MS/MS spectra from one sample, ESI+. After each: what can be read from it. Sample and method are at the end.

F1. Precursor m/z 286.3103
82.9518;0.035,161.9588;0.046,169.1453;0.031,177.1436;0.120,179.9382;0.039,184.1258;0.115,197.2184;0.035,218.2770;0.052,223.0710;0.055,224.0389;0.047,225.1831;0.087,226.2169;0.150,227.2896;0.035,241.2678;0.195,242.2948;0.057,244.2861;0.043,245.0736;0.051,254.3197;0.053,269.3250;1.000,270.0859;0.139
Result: Tentative composition C18H40NO+. A better scan would help confirm this. Much of the strong signal is not assigned to this ion. Observed at 2100 s.

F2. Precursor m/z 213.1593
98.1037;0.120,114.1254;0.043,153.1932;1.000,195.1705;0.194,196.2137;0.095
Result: Tentative composition C11H21N2O2+. Much of the strong signal is not assigned to this ion. Observed at 2101 s.

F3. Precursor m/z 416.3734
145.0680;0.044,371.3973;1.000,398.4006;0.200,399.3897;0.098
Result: Tentative composition C24H50NO4+. A better scan would help confirm this. Much of the strong signal is not assigned to this ion. Observed at 2102 s.

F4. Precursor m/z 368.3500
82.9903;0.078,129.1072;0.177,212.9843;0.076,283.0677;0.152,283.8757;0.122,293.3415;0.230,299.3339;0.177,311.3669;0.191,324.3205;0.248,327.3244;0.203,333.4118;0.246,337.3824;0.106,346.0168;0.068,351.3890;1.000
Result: Tentative composition C23H46NO2+. A better scan would help confirm this. Much of the strong signal is not assigned to this ion. Observed at 2102 s.

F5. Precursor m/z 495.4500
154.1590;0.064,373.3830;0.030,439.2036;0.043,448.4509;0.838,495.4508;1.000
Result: Candidate ion formulas, none certain: C30H59N2O3+ 0.83. If right, neutral C30H58N2O3, [M+H]+. Fragments with one fitting formula: 154.1590 C10H20N+. Observed at 2104 s.

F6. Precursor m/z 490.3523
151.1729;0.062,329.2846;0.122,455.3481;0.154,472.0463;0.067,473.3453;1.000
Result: Tentative composition C29H48NO5+. Observed at 2107 s.

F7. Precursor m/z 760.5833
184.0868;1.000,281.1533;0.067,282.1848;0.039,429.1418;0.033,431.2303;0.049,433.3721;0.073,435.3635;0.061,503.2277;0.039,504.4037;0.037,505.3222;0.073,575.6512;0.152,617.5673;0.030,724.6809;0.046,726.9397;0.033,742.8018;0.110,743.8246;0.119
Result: Tentative composition C42H83NO8P+. Likely class: Glycerophospholipids. Estimated probability 0.86. Observed at 2110 s.
Fragment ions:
  m/z 281.1533 C19H21O2+
  m/z 575.6512 C41H83+ (CNO8P lost)

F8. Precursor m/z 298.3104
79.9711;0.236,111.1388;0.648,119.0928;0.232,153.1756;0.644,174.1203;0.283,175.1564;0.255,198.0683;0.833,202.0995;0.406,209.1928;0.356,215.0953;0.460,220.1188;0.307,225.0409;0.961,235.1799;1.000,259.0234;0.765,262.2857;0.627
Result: Tentative composition C19H40NO+. Much of the strong signal is not assigned to this ion. Observed at 2115 s.

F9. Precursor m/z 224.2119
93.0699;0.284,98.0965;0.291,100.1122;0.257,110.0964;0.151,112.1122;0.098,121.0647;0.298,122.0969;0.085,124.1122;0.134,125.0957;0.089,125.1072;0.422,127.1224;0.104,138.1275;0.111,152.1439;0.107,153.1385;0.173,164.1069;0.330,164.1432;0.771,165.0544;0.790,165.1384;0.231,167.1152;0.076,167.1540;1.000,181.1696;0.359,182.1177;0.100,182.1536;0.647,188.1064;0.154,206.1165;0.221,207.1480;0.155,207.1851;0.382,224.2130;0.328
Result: Likely formula C13H25N3 ([M+H]+, ion C13H26N3+). A better scan would help confirm this. Estimated probability 0.81. Observed at 2119 s.
Fragment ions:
  m/z 93.0699 C7H9+ (C6H17N3 lost)
  m/z 98.0965 C6H12N+ (C7H14N2 lost)
  m/z 100.1122 C6H14N+ (C7H12N2 lost)
  m/z 110.0964 C7H12N+ (C6H14N2 lost)
  m/z 112.1122 C7H14N+ (C6H12N2 lost)
  m/z 122.0969 C8H12N+ (C5H14N2 lost)
  m/z 124.1122 C8H14N+ (C5H12N2 lost)
  m/z 125.1072 C7H13N2+ (C6H13N lost)
  m/z 127.1224 C7H15N2+ (C6H11N lost)
  m/z 138.1275 C9H16N+ (C4H10N2 lost)
  m/z 152.1439 C10H18N+ (C3H8N2 lost)
  m/z 153.1385 C9H17N2+ (C4H9N lost)
  m/z 164.1432 C11H18N+ (C2H8N2 lost)
  m/z 165.1384 C10H17N2+ (C3H9N lost)
  m/z 167.1540 C10H19N2+ (C3H7N lost)
  m/z 181.1696 C11H21N2+ (C2H5N lost)
  m/z 207.1851 C13H23N2+ (NH3 lost)
  m/z 224.2130 C13H26N3+ precursor

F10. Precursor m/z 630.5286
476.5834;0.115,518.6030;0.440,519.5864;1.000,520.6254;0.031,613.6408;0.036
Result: Likely inorganic or metal-containing ion. A better scan would help confirm this. Estimated probability 0.78. Observed at 2123 s.

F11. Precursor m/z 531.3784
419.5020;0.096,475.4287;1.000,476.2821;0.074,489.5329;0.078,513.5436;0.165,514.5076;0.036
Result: Tentative composition C31H51N2O5+. This ion alone may not settle the call. Much of the strong signal is not assigned to this ion. Observed at 2123 s.

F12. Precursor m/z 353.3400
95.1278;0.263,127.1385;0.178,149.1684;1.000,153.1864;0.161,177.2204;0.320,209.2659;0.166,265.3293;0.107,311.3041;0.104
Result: Composition C23H45O2+; not identified further. A better scan would help confirm this. Much of the strong signal is not assigned to this ion. Observed at 2124 s.

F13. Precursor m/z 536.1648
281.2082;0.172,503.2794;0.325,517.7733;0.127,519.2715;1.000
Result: Likely siloxane background ion. A better scan would help confirm this. Estimated probability 0.93. Observed at 2127 s.

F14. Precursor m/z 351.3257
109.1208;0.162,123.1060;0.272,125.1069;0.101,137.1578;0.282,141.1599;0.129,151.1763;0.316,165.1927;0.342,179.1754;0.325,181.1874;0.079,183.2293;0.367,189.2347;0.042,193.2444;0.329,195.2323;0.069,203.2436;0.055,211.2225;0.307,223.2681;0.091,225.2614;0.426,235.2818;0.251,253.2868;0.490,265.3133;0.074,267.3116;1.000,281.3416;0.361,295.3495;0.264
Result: Composition C23H43O2+; not identified further. A better scan would help confirm this. Much of the strong signal is not assigned to this ion. Observed at 2130 s.

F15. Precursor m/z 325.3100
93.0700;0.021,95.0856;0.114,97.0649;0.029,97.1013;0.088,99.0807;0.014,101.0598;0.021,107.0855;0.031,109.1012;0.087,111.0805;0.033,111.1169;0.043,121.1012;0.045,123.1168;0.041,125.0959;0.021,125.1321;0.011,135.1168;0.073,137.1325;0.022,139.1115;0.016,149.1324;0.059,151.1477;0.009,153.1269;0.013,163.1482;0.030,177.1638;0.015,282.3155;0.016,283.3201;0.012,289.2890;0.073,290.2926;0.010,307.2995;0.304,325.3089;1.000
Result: Likely formula C21H40O2 ([M+H]+, ion C21H41O2+). Likely class: Fatty Acyls. Estimated probability 0.94. Observed at 2130 s.
Fragment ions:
  m/z 93.0700 C7H9+
  m/z 95.0856 C7H11+
  m/z 97.0649 C6H9O+
  m/z 97.1013 C7H13+
  m/z 99.0807 C6H11O+
  m/z 101.0598 C5H9O2+
  m/z 107.0855 C8H11+
  m/z 109.1012 C8H13+
  m/z 111.0805 C7H11O+
  m/z 111.1169 C8H15+
  m/z 121.1012 C9H13+
  m/z 123.1168 C9H15+
  m/z 125.0959 C8H13O+
  m/z 135.1168 C10H15+ (C11H26O2 lost)
  m/z 137.1325 C10H17+ (C11H24O2 lost)
  m/z 139.1115 C9H15O+ (C12H26O lost)
  m/z 149.1324 C11H17+ (C10H24O2 lost)
  m/z 153.1269 C10H17O+ (C11H24O lost)
  m/z 163.1482 C12H19+ (C9H22O2 lost)
  m/z 177.1638 C13H21+ (C8H20O2 lost)
  m/z 289.2890 C21H37+ (2 H2O lost)
  m/z 307.2995 C21H39O+ (H2O lost)
  m/z 325.3089 C21H41O2+ precursor

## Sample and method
Source: Homo sapiens
MS platform: LTQ Orbitrap Velos
Treatment: icMERS-CoV infection
Material: primary human airway epithelial cells
Method: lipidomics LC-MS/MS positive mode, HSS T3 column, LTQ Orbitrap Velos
Time: 0 h
Dataset: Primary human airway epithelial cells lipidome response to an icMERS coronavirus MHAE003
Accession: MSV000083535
